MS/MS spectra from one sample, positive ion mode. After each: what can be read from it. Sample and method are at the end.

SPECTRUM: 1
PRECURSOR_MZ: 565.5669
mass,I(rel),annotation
328.3403,3,
327.3339,11,
312.3168,4,
311.3116,20,
310.3100,100,C20H40NO+
309.3259,18,C20H41N2+
300.3092,4,
299.3054,18,C18H39N2O+
284.2842,3,
283.2821,21,
282.2785,86,C18H36NO+
281.2944,10,C18H37N2+
//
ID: [M+H]+ of C36H72N2O2; probably N-[2-(hexadecanoylamino)ethyl]octadecanamide, CCCCCCCCCCCCCCCCCC(=O)NCCNC(=O)CCCCCCCCCCCCCCC or a near isomer. tR 11.4 min.
Possible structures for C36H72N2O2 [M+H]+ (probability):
  N-[2-(hexadecanoylamino)ethyl]octadecanamide, CCCCCCCCCCCCCCCCCC(=O)NCCNC(=O)CCCCCCCCCCCCCCC (0.73)
  not listed (0.27)

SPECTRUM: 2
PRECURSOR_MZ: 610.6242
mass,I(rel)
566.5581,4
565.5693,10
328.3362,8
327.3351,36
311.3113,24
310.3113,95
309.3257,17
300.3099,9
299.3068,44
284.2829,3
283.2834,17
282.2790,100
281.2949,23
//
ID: Candidate ion formulas, none certain: C38H80N3O2+ 0.51. Top candidate: [M+H]+ of C38H79N3O2. If C38H80N3O2+: peaks explained: 327.3351 C20H43N2O+, 310.3113 C20H40NO+, 309.3257 C20H41N2+, 299.3068 C18H39N2O+, 282.2790 C18H36NO+, 281.2949 C18H37N2+. tR 11.5 min.

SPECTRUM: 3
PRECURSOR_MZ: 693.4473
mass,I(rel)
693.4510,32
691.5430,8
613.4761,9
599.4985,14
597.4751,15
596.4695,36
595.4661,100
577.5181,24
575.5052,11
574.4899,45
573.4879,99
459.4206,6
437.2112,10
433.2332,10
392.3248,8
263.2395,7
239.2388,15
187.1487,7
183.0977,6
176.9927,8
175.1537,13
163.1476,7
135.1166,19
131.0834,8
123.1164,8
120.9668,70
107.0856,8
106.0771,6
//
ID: Best ion formula, uncertain: C37H67NaO8P+. This scan alone may not settle the call. tR 11.7 min.

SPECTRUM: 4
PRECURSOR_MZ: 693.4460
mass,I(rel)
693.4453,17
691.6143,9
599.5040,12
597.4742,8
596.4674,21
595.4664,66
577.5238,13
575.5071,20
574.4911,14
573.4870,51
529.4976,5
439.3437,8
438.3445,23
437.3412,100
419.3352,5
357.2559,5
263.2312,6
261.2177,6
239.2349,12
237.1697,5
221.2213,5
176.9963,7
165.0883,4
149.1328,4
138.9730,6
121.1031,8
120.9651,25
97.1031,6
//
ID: Composition C37H67NaO8P+; not identified further. tR 11.9 min.

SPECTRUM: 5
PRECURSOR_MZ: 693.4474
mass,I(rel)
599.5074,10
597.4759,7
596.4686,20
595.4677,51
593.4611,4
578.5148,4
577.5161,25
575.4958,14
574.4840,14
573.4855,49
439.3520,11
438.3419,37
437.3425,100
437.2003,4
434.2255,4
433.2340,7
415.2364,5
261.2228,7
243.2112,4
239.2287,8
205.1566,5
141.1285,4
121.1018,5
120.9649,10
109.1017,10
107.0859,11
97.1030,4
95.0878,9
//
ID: Composition C37H67NaO8P+; not identified further. tR 12.0 min.

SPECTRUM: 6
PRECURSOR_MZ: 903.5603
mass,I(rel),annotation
903.5612,56,precursor
900.5580,4,
860.5777,5,
859.5722,5,C54H75N4O5+ (CO2 lost)
627.2985,4,
626.2686,29,
625.2659,100,C35H37N4O7+
624.2592,32,C35H36N4O7+•
622.2801,4,C38H40NO7+
621.2735,9,C36H37N4O6+
608.2582,4,
607.2609,9,
583.2802,11,
582.2792,34,
581.2753,93,C34H37N4O5+
580.2623,7,
567.2490,4,
566.2440,16,
565.2462,24,C33H33N4O5+
562.2484,6,
539.2755,3,
521.2769,4,
508.2624,4,C37H34NO+
507.2592,5,C28H35N4O5+
504.2443,4,
503.2514,10,
495.2643,4,
494.2755,3,
//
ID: Best ion formula, uncertain: C55H75N4O7+. tR 12.0 min.
Possible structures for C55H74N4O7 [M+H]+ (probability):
  CCC1=C(C)C2=NC1=CC1=C(C)C3=C(O)C(O)(C(=O)OC)C(=C4NC(=CC5=NC(=C2)C(C(C)=O)=C5C)C(C)C4CCC(=O)OCC=C(C)CCCC(C)CCCC(C)CCCC(C)C)C3=N1 (0.16)
  C=Cc1c(C)c2cc3nc(c4c5nc(cc6[nH]c(cc1[nH]2)c(C)c6CC)C(C)=C5C(=O)OC4(O)C(=O)OC)C(CCC(=O)OCC=C(C)CCCC(C)CCCC(C)CCCC(C)C)C3C (0.09)
  not listed (0.75)

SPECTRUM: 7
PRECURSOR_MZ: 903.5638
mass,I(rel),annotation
903.5576,41,precursor
900.5982,4,
859.5765,4,
626.2658,32,
625.2667,100,C35H37N4O7+
624.2552,33,C35H36N4O7+•
623.2559,5,
622.2595,5,
621.2855,5,C39H41O7+
607.2389,7,
606.2263,4,
592.2700,5,C37H38NO6+
583.2842,5,
582.2817,20,
581.2776,92,C34H37N4O5+
580.2658,9,C36H38NO6+
566.2432,7,
565.2416,23,C33H33N4O5+
562.2495,5,
561.2547,4,
520.2513,3,
508.2446,3,
507.2478,6,C29H35N2O6+
504.2524,4,C34H34NO3+
503.2386,4,
495.2703,4,
223.0750,4,C15H11O2+
135.1235,3,
//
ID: Best ion formula, uncertain: C55H75N4O7+. tR 12.0 min.
Possible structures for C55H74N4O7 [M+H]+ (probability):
  CCC1=C(C)C2=NC1=CC1=C(C)C3=C(O)C(O)(C(=O)OC)C(=C4NC(=CC5=NC(=C2)C(C(C)=O)=C5C)C(C)C4CCC(=O)OCC=C(C)CCCC(C)CCCC(C)CCCC(C)C)C3=N1 (0.16)
  C=Cc1c(C)c2cc3nc(c4c5nc(cc6[nH]c(cc1[nH]2)c(C)c6CC)C(C)=C5C(=O)OC4(O)C(=O)OC)C(CCC(=O)OCC=C(C)CCCC(C)CCCC(C)CCCC(C)C)C3C (0.09)
  not listed (0.75)

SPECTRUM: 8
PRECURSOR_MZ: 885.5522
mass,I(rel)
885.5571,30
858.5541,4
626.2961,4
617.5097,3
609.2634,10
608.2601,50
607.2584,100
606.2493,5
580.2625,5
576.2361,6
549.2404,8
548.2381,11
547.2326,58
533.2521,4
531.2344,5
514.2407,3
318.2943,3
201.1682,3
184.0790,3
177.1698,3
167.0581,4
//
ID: Likely formula C55H72N4O6 ([M+H]+, ion C55H73N4O6+). tR 12.1 min.

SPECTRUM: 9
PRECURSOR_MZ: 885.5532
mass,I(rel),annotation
885.5474,43,precursor
610.2709,3,
609.2594,9,
608.2574,50,
607.2565,100,C35H35N4O6+
606.2380,8,
579.2530,5,
575.2342,4,
549.2454,3,
548.2390,16,C33H32N4O4+•
547.2326,63,C33H31N4O4+
//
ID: Likely formula C55H72N4O6 ([M+H]+, ion C55H73N4O6+). tR 12.1 min.
Possible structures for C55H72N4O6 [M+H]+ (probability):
  C=CC1=C(C)C2=NC1=CC1=NC(=C(CC)C1=CO)C=c1[nH]c3c(c1C)C(=O)C(C(=O)OC)C=3C1=NC(=C2)C(C)C1CCC(=O)OCC=C(C)CCCC(C)CCCC(C)CCCC(C)C (0.30)
  C=CC1=C(C)C2=NC1=CC1=NC(=CC3=NC4=C(C5=NC(=C2)C(C)C5CCC(=O)OCC=C(C)CCCC(C)CCCC(C)CCCC(C)C)C(O)(C(=O)OC)C(=O)C4=C3C)C(CC)=C1C (0.07)
  C=CC1=C2C=C3N=C(C=c4[nH]c5c(c4C)C(=O)C(C(=O)OC)C=5C4=NC(=CC(=N2)C1=CO)C(C)C4CCC(=O)OCC=C(C)CCCC(C)CCCC(C)CCCC(C)C)C(CC)=C3C (0.04)
  not listed (0.59)

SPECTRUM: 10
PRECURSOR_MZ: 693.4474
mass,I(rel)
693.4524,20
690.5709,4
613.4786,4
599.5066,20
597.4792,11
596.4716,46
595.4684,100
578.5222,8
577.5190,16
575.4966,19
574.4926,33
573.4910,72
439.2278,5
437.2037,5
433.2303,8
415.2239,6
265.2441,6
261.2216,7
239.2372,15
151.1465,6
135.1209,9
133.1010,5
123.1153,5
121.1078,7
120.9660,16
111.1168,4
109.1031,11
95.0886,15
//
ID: Composition C37H67NaO8P+; not identified further. This scan alone may not settle the call. tR 12.1 min.

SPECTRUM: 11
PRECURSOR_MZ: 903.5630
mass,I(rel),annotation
903.5644,61,precursor
887.5587,4,
886.5526,12,
885.5529,18,C55H73N4O6+ (H2O lost)
799.5457,4,
627.2692,7,
626.2698,39,
625.2653,100,C35H37N4O7+
624.2576,11,C35H36N4O7+•
623.2520,3,
608.2591,7,
607.2549,24,C35H35N4O6+
606.2455,6,C37H36NO7+
605.2357,2,
582.2814,4,
581.2753,13,C34H37N4O5+
567.2533,3,
566.2490,16,
565.2454,35,C33H33N4O5+
540.2598,3,
539.2600,13,
538.2565,45,
537.2502,22,C32H33N4O4+
522.2607,4,
521.2512,9,C31H37O7+
504.2495,5,
503.2440,15,
//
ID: Likely formula C55H74N4O7 ([M+H]+, ion C55H75N4O7+). This scan alone may not settle the call. tR 12.1 min.
Possible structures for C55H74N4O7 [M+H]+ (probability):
  C=Cc1c(C)c2cc3nc(c4c5nc(cc6[nH]c(cc1[nH]2)c(C)c6CC)C(C)=C5C(=O)OC4(O)C(=O)OC)C(CCC(=O)OCC=C(C)CCCC(C)CCCC(C)CCCC(C)C)C3C (0.38)
  not listed (0.62)

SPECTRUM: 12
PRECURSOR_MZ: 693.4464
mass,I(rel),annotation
693.4496,25,precursor
599.4991,23,
598.4867,8,
597.4808,25,
596.4752,38,
595.4718,100,C37H64NaO4+ (H3PO4 lost)
578.5340,11,
577.5185,47,
576.5136,10,
575.5045,21,
574.4892,33,
573.4860,83,C35H66NaO4+ (C2HO4P lost)
437.1988,8,
433.2333,13,
415.2298,6,
265.2551,6,
240.2391,5,
239.2399,18,
173.1315,8,C13H17+
159.1158,6,C12H15+
155.0097,11,
151.1469,5,
149.1337,8,
147.1191,8,
135.1177,12,
120.9665,36,
109.1028,9,
95.0847,11,C7H11+
//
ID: Likely the lipid PA 34:3 (C37H67O8P, [M+Na]+). This scan alone may not settle the call. tR 12.1 min.

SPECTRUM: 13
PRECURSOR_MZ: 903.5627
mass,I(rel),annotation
903.5618,62,precursor
887.5559,4,
886.5524,12,
885.5532,19,C55H73N4O6+ (H2O lost)
816.5583,2,
799.5526,3,
627.2710,7,
626.2684,37,
625.2643,100,C35H37N4O7+
624.2599,10,C35H36N4O7+•
608.2567,7,
607.2561,19,C35H35N4O6+
606.2455,5,C37H36NO7+
582.2812,4,
581.2740,13,C34H37N4O5+
567.2523,4,
566.2470,15,
565.2431,37,C33H33N4O5+
540.2619,2,
539.2604,12,
538.2560,38,
537.2499,19,C32H33N4O4+
522.2574,4,
521.2542,8,
520.2443,2,
504.2471,5,
503.2441,14,
//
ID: Likely formula C55H74N4O7 ([M+H]+, ion C55H75N4O7+). This scan alone may not settle the call. tR 12.1 min.
Possible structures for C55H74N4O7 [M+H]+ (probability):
  C=Cc1c(C)c2cc3nc(c4c5nc(cc6[nH]c(cc1[nH]2)c(C)c6CC)C(C)=C5C(=O)OC4(O)C(=O)OC)C(CCC(=O)OCC=C(C)CCCC(C)CCCC(C)CCCC(C)C)C3C (0.38)
  not listed (0.62)

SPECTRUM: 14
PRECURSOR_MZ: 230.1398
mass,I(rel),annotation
230.1401,100,precursor
228.1503,2,
228.1215,4,
217.0751,2,
213.1159,3,
190.1119,3,
189.1147,16,
188.1237,2,
188.0765,2,
186.1000,2,
173.0820,3,C9H9N4+ (C3H7N lost)
172.0868,13,C10H10N3+ (C2H6N2 lost)
162.0948,2,
150.0833,3,
149.0809,24,
148.0869,55,C8H10N3+ (C4H6N2 lost)
148.0546,2,
147.0900,2,
141.0688,2,
133.0637,2,
132.0704,2,
131.0637,2,
125.0861,2,
124.0883,31,
123.0769,2,
121.0749,3,C7H9N2+ (C5H7N3 lost)
109.0771,2,
107.0608,15,C6H7N2+ (C6H9N3 lost)
//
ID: Composition C12H16N5+; not identified further. This scan alone may not settle the call. tR 12.3 min.

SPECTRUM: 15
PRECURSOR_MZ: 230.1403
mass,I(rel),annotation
230.1396,100,precursor
215.0925,1,
214.1146,1,
213.1161,4,
212.0631,1,
190.1194,5,
189.1120,16,
181.0936,1,
172.0864,10,C10H10N3+ (C2H6N2 lost)
160.0963,2,
155.9692,2,
150.0924,2,
150.0696,3,
149.0833,27,
148.0863,31,C8H10N3+ (C4H6N2 lost)
147.0898,2,
143.0674,2,
141.1066,1,
140.0517,1,
132.0687,2,
132.0527,1,
126.0896,2,
124.0869,35,C6H10N3+ (C6H6N2 lost)
121.1000,2,
116.0447,2,
108.0662,2,
107.0608,11,C6H7N2+ (C6H9N3 lost)
//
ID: Composition C12H16N5+; not identified further. This scan alone may not settle the call. tR 12.3 min.

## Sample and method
Species: Atta texana
Mass spectrometer: maXis
Study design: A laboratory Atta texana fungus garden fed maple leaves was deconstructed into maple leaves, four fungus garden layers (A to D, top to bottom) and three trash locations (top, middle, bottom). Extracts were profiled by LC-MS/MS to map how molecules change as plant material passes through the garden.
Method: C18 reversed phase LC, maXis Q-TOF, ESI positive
Material: fungus garden
Extract: dichloromethane-methanol (2:1)
Setting: fungus garden layer A
Study: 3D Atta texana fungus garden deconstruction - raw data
